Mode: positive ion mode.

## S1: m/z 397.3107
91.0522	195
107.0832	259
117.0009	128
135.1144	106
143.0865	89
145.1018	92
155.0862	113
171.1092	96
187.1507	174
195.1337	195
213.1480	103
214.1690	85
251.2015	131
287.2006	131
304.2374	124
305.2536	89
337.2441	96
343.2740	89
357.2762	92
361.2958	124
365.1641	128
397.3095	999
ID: Ion formula probably C27H41O2+. Elutes at 258 s.

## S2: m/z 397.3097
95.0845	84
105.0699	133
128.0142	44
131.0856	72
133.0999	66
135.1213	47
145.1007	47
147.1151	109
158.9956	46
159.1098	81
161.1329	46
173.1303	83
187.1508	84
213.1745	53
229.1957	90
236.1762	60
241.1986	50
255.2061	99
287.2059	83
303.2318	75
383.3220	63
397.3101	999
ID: Ion formula probably C27H41O2+. Elutes at 260 s.

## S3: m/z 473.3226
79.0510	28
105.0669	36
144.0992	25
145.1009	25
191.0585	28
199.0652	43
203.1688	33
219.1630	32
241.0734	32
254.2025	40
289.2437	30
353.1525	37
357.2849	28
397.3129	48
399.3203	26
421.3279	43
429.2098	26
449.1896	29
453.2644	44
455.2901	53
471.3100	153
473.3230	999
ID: Ion formula probably C27H46NaO5+. Elutes at 260 s.

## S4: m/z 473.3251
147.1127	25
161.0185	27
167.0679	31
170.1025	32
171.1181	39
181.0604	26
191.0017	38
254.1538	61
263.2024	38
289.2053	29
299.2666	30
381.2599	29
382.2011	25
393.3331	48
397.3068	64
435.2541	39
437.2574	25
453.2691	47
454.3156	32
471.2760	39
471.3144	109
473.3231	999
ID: By mass alone: 170.1025 C6H12N5O+. Elutes at 261 s.

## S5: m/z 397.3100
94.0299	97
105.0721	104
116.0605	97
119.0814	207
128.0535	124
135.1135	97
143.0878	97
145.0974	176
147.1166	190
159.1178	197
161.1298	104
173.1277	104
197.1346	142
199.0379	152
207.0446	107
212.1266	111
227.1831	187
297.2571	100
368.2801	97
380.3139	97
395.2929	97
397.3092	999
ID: Ion formula probably C27H41O2+. Elutes at 261 s.

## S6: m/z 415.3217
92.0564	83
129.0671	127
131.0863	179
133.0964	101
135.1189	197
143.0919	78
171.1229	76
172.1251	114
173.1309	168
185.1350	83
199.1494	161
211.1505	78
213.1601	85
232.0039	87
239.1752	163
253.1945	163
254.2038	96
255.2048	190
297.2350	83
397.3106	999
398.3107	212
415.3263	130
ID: The ion is C27H43O3+. Elutes at 262 s.

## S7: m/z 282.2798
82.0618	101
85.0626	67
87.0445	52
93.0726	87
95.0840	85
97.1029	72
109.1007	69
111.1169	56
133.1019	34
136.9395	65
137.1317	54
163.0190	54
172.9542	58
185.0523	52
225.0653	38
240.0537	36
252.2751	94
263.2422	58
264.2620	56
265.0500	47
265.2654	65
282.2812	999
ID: By mass alone: 137.1317 C10H17+, 111.1169 C8H15+, 109.1007 C8H13+. Elutes at 266 s.

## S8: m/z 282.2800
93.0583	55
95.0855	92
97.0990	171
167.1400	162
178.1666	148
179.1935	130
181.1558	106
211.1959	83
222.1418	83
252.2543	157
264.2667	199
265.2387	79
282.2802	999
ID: Likely formula C18H35NO ([M+H]+, ion C18H36NO+). Elutes at 267 s.

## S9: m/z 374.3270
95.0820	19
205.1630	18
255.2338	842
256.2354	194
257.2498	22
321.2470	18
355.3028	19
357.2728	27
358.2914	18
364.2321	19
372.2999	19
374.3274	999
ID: Ion formula probably C21H44NO4+. This scan alone may not settle the call. Elutes at 268 s.

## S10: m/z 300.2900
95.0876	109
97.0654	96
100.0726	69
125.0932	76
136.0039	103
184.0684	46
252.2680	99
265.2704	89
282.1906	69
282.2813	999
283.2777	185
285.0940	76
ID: The ion is C18H38NO2+. Elutes at 269 s.

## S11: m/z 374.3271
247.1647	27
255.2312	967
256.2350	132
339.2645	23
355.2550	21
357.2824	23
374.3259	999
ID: Ion formula probably C21H44NO4+. This scan alone may not settle the call. Elutes at 269 s.
Fragment ions: m/z 255.2312 C16H31O2+; m/z 374.3259 C21H44NO4+ precursor

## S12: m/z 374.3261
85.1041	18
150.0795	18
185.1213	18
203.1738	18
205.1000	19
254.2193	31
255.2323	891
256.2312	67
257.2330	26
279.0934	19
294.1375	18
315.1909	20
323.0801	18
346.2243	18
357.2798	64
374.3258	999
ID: Ion formula probably C21H44NO4+. This scan alone may not settle the call. Elutes at 270 s.
Fragment ions: m/z 255.2323 C16H31O2+; m/z 374.3258 C21H44NO4+ precursor

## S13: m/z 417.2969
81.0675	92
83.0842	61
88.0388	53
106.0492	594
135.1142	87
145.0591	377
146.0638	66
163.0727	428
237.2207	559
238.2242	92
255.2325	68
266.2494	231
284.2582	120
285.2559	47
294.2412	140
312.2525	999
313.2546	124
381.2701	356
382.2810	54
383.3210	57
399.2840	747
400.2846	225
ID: Likely formula C21H40N2O6 ([M+H]+, ion C21H41N2O6+). This scan alone may not settle the call. Elutes at 272 s.
Fragment ions: m/z 88.0388 C3H6NO2+; m/z 106.0492 C3H8NO3+; m/z 237.2207 C16H29O+; m/z 255.2325 C16H31O2+; m/z 284.2582 C17H34NO2+; m/z 294.2412 C18H32NO2+; m/z 312.2525 C18H34NO3+; m/z 399.2840 C21H39N2O5+ (loss of H2O)
Structure candidates for C21H40N2O6 [M+H]+, most likely first: 0.09 CCCCCCCCCCCCCC(O)CC(=O)NCC(=O)NC(CO)C(=O)O (in silico); 0.03 CCCCCCCCCCCCCCC(O)C(=O)NCC(=O)NC(CO)C(=O)O (in silico); 0.88 other

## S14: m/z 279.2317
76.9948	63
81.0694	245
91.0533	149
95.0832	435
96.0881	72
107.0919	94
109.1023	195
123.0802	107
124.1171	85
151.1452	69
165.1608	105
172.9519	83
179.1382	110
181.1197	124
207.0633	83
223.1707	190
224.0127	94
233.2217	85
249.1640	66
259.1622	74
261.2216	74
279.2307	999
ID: The ion is C18H31O2+. Elutes at 279 s.

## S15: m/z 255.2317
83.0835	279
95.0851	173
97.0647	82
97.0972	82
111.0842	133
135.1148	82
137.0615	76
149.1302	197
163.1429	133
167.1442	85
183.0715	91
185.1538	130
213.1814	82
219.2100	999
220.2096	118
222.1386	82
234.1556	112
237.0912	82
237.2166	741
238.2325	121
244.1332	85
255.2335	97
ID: The ion is C16H31O2+. Much of the strong signal is not assigned to this ion. Elutes at 280 s.

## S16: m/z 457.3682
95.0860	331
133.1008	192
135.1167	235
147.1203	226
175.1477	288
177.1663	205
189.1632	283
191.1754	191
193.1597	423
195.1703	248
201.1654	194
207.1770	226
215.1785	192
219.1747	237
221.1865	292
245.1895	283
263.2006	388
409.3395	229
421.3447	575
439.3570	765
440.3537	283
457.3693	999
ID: The ion is C30H49O3+. Elutes at 283 s.

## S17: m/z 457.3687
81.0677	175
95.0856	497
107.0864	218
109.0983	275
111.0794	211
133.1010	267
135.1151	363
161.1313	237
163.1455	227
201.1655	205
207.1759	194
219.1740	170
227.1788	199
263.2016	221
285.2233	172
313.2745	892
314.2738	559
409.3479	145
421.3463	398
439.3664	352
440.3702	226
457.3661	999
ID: The ion is C30H49O3+. This scan alone may not settle the call. Elutes at 283 s.

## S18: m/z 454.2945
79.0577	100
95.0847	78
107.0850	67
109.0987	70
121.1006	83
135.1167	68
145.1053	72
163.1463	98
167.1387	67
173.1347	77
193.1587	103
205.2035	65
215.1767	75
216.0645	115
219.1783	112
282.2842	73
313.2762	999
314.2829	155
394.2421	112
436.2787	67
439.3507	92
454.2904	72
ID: Ion formula probably C21H45NO7P+. Elutes at 284 s.

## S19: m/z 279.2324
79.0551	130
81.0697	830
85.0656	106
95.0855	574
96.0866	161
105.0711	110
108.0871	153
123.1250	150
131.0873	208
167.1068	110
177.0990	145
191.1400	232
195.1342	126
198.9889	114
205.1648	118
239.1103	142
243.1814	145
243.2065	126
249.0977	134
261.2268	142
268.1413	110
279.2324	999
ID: The ion is C18H31O2+. Elutes at 287 s.

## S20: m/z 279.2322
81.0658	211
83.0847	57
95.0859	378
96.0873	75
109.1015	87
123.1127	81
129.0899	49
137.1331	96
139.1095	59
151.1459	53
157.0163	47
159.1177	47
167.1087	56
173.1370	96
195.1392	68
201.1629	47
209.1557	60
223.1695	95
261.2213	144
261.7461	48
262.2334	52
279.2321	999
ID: The ion is C18H31O2+. Elutes at 288 s.

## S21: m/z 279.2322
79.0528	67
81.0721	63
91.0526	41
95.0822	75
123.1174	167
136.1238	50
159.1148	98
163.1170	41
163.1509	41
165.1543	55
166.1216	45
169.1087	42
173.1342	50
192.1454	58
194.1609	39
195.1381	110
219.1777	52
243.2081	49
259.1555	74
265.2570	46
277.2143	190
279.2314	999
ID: Ion formula probably C18H31O2+. Elutes at 295 s.

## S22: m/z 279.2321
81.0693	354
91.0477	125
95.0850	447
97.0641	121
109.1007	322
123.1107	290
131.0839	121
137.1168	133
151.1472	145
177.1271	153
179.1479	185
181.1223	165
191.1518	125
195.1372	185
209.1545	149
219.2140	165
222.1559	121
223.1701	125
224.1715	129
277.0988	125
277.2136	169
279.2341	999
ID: Neutral losses: C4H8 to 223.1701. Ranked ion formulas (unconfirmed): C18H31O2+ (score 0.60, explains 54%). If C18H31O2+: main product ions: 223.1701 C14H23O2+, 209.1545 C13H21O2+, 195.1372 C12H19O2+, 181.1223 C11H17O2+, 177.1271 C12H17O+, 151.1472 C11H19+, 109.1007 C8H13+, 97.0641 C6H9O+, 95.0850 C7H11+, 81.0693 C6H9+. Elutes at 295 s.

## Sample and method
Sample origin: Homo sapiens
Mass spectrometer: maXis
Method: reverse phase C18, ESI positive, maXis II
Clinical group: liver cirrhosis
Material: feces
Extract: methanol-water (1:1)
Title: twin study
Keywords: fecal, NAFLD, twins
MassIVE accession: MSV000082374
